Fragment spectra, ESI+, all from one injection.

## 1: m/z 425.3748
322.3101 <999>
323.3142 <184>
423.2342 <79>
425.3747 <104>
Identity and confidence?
[M+H]+ of C25H48N2O3; a weak lead is CCCCCCCCC=CCCCCCCCC(=O)NCCC[N+](C)(C)CC(=O)[O-] or something close to it. RT = 271 s.
Peak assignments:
425.3747 C25H49N2O3+ precursor
322.3101 C21H40NO+
Structure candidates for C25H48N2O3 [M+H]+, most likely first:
CCCCCCCCC=CCCCCCCCC(=O)NCCC[N+](C)(C)CC(=O)[O-], p=0.69
not listed, p=0.31

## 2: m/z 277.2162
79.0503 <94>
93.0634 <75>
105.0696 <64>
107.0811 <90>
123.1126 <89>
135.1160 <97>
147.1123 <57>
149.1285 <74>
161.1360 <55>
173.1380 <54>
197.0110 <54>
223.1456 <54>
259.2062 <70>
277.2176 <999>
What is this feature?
Ion formula probably C18H29O2+. RT = 246 s

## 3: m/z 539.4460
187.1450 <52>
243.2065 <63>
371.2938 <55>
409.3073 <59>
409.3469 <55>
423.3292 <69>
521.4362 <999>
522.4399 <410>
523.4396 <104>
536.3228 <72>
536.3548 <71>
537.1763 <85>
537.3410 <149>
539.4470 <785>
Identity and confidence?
Ion formula probably C36H59O3+. Another ion of the same compound would help confirm this. RT = 266 s.
Peak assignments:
539.4470 C36H59O3+ precursor
521.4362 C36H57O2+ (loss of H2O)
409.3469 C29H45O+
409.3073 C28H41O2+
371.2938 C25H39O2+

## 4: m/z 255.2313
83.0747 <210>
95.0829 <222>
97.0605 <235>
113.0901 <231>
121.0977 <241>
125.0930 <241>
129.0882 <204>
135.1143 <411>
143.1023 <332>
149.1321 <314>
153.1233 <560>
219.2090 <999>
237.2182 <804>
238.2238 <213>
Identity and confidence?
Ion formula C16H31O2+; adduct and structure open. Much of the strong signal is not assigned to this ion. RT = 259 s

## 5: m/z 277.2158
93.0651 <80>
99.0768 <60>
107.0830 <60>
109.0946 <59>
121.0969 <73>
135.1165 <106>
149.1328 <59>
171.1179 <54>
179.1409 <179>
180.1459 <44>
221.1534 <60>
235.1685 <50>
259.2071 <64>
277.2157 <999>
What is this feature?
Ion formula C18H29O2+; adduct and structure open. RT = 272 s

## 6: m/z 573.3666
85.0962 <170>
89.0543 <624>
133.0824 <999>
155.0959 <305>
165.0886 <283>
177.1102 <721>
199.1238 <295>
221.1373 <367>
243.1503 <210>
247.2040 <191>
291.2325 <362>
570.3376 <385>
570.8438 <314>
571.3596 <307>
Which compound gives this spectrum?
Ion formula probably C30H53O10+. A better scan would help confirm this. RT = 279 s

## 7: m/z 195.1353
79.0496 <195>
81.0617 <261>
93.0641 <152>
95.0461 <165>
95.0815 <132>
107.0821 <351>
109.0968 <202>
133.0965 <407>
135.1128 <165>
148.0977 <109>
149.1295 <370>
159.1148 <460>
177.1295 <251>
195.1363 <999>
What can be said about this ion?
Ion formula C12H19O2+; adduct and structure open. Much of the strong signal is not assigned to this ion. RT = 246 s

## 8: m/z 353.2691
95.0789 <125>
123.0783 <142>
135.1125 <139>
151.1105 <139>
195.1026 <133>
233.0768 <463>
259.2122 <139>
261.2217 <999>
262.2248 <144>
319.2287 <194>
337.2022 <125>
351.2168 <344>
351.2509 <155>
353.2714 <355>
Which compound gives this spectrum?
Ion formula probably C21H37O4+. RT = 254 s

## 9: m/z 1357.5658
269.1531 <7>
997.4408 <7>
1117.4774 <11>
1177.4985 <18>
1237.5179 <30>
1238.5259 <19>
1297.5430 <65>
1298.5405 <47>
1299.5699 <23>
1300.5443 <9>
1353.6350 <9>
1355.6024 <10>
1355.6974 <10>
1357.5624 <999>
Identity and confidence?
Losses from the precursor: C2H4O2 to 1297.5430, C6H12O6 to 1177.4985. RT = 259 s

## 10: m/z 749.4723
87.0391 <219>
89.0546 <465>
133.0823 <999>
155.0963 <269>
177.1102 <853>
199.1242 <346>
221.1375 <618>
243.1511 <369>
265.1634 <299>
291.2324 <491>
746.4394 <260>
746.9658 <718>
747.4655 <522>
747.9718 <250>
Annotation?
Ion formula probably C42H70O9P+. RT = 276 s.
Peak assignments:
291.2324 C19H31O2+
265.1634 C12H25O6+
Structure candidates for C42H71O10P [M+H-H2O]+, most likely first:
CCCCCCCCCc1ccc(OCCOCCOCCOP(=O)(O)OCCOCCOCCOc2ccc(CCCCCCCCC)cc2)cc1, p=0.14
not listed, p=0.86

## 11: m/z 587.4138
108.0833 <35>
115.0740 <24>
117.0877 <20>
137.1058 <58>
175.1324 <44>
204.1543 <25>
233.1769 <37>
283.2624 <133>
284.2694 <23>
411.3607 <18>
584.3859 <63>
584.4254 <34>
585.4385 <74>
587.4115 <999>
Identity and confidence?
Ion formula probably C30H60NaO9+. A better scan would help confirm this. RT = 327 s

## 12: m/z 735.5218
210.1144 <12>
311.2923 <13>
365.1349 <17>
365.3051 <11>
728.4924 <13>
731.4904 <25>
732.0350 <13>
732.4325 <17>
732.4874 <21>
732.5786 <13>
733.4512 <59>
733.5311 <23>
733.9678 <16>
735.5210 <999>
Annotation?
Ion formula probably C37H76NaO12+. Another ion of the same compound would help confirm this. RT = 308 s

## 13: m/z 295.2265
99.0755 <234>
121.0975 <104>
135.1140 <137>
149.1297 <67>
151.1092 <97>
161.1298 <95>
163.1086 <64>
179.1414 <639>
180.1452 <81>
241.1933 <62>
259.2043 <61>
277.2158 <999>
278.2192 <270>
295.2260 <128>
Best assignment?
C18H31O3+; most likely C18H30O3 as [M+H]+. No structure assigned. A better scan would help confirm this. RT = 272 s.
Peak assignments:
295.2260 C18H31O3+ precursor
277.2158 C18H29O2+ (loss of H2O)
259.2043 C18H27O+ (loss of 2 H2O)
241.1933 C18H25+ (loss of 3 H2O)
179.1414 C12H19O+

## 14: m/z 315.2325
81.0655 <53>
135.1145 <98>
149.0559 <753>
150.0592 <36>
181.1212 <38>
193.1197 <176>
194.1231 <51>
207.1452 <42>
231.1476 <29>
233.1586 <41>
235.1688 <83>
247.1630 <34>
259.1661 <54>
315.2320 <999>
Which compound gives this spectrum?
C21H31O2+; most likely C21H30O2 as [M+H]+. No structure assigned. RT = 310 s

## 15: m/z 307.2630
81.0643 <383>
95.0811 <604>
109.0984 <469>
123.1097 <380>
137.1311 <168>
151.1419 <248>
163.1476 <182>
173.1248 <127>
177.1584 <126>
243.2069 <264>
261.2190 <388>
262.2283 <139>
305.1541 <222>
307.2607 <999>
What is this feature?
Ion formula C20H35O2+; adduct and structure open. Much of the strong signal is not assigned to this ion. RT = 307 s

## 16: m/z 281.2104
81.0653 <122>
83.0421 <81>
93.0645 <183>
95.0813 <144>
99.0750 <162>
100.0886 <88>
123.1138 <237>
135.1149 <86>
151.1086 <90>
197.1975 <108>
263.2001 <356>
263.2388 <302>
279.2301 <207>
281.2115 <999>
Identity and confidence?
Ion formula probably C17H29O3+. RT = 245 s

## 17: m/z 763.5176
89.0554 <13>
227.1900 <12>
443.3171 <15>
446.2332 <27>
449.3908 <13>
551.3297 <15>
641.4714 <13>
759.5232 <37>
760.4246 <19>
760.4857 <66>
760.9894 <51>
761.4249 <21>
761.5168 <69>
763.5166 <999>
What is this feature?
Ion formula probably C42H77NaO8P+. Another ion of the same compound would help confirm this. RT = 323 s

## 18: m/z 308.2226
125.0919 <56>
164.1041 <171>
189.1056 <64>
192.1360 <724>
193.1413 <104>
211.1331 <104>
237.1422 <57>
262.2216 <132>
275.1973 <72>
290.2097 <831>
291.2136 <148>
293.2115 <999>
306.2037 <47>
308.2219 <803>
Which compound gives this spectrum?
Ion formula C18H30NO3+; adduct and structure open. RT = 258 s.
Peak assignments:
308.2219 C18H30NO3+ precursor
290.2097 C18H28NO2+ (loss of H2O)
211.1331 C12H19O3+ (loss of C6H11N)
192.1360 C12H18NO+

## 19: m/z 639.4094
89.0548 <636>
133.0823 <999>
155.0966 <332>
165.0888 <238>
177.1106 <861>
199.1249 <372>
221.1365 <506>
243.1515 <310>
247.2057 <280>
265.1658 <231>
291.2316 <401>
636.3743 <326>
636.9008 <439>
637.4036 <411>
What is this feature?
Unknown. RT = 278 s

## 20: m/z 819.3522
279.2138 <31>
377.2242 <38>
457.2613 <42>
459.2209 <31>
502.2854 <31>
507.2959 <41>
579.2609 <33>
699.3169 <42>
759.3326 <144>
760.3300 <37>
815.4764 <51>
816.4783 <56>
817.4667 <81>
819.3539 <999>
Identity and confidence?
Losses from the precursor: C2H4O2 to 759.3326. RT = 259 s

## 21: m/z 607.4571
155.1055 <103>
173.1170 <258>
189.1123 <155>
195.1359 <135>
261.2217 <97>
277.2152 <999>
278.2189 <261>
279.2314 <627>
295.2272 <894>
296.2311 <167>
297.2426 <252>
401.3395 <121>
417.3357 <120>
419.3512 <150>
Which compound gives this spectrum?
Ion formula probably C36H63O7+. RT = 243 s.
Peak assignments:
419.3512 C27H47O3+
417.3357 C27H45O3+
401.3395 C27H45O2+
297.2426 C18H33O3+
295.2272 C18H31O3+
279.2314 C18H31O2+
277.2152 C18H29O2+
261.2217 C18H29O+
195.1359 C12H19O2+
189.1123 C9H17O4+
173.1170 C9H17O3+
155.1055 C9H15O2+

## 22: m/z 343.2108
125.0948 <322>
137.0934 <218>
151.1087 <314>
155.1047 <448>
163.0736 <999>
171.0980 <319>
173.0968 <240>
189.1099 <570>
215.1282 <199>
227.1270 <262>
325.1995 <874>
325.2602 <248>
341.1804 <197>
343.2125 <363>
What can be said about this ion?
Ion formula probably C18H31O6+. RT = 247 s.
Peak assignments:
343.2125 C18H31O6+ precursor
325.1995 C18H29O5+ (loss of H2O)
227.1270 C12H19O4+
215.1282 C11H19O4+
189.1099 C9H17O4+
173.0968 C12H13O+
163.0736 C10H11O2+
155.1047 C9H15O2+
125.0948 C8H13O+
Structure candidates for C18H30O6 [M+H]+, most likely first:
COC1COC(=O)CCCC(C)C(OC)COC(=O)CC=CC1C, p=0.38
CC(C)CCCCC1(C(=O)O)OC(=O)CCCCCCCC(=O)O1, p=0.04
CC(CC(C)(C)C)C1(C(=O)O)OC(=O)CCCCCCCC(=O)O1, p=0.03
not listed, p=0.55

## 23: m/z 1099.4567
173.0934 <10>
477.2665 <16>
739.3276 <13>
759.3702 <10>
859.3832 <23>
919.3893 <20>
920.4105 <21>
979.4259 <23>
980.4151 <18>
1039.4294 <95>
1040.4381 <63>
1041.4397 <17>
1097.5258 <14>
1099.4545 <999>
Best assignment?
Losses from the precursor: C2H4O2 to 1039.4294, C6H12O6 to 919.3893. RT = 248 s

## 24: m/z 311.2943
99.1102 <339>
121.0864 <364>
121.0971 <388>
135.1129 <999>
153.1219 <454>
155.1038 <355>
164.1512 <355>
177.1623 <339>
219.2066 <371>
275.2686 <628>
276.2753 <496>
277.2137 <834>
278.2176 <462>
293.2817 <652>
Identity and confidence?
Ion formula probably C20H39O2+. Much of the strong signal is not assigned to this ion. RT = 305 s

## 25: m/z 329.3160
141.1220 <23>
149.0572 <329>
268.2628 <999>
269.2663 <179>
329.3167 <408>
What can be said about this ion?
[M+H]+ of C19H40N2O2; a weak lead is N,N-dimethyl-3-(tetradecanoylamino)propan-1-amine oxide, CCCCCCCCCCCCCC(=O)NCCC[N+](C)(C)[O-] or something close to it. A better scan would help confirm this. RT = 252 s.
Peak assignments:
329.3167 C19H41N2O2+ precursor
268.2628 C17H34NO+ (loss of C2H7NO)
Structure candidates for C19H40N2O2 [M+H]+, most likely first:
N,N-dimethyl-3-(tetradecanoylamino)propan-1-amine oxide, CCCCCCCCCCCCCC(=O)NCCC[N+](C)(C)[O-], p=0.51
not listed, p=0.49

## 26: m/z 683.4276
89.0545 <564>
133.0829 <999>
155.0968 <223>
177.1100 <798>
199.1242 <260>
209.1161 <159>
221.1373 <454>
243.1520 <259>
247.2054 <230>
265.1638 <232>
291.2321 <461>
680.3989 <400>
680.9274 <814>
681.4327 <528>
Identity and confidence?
No annotation. RT = 277 s

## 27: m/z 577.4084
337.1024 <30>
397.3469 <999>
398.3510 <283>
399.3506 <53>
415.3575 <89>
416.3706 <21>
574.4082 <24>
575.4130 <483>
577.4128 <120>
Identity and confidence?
Ion formula probably C34H57O7+. A better scan would help confirm this. RT = 307 s.
Peak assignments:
577.4128 C34H57O7+ precursor
415.3575 C28H47O2+
397.3469 C28H45O+
Structure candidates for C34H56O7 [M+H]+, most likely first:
CC1CCC2(CC3CC4C5CCC6CC(OC7OC(CO)C(O)C(O)C7O)CCC6(C)C5CCC4(C)C3C2C)OC1, p=0.16
CC(C)C(C)CCC(C)C1CCC2C3CC=C4CC(OC5OC(CO)C(O)C(O)C5O)CCC4(C)C3C(=O)CC12C, p=0.10
not listed, p=0.74

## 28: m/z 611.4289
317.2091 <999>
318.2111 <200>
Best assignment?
Ion formula probably C36H60NaO6+. RT = 272 s

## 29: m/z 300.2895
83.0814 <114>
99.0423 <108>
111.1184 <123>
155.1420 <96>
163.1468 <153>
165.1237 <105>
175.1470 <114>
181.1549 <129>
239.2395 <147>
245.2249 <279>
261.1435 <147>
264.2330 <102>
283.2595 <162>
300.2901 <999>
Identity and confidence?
Ion formula probably C18H38NO2+. RT = 298 s

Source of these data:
Species: Homo sapiens
MS platform: maXis
Run details: clinical group: healthy; material: skin
Study: DrugMetabolism
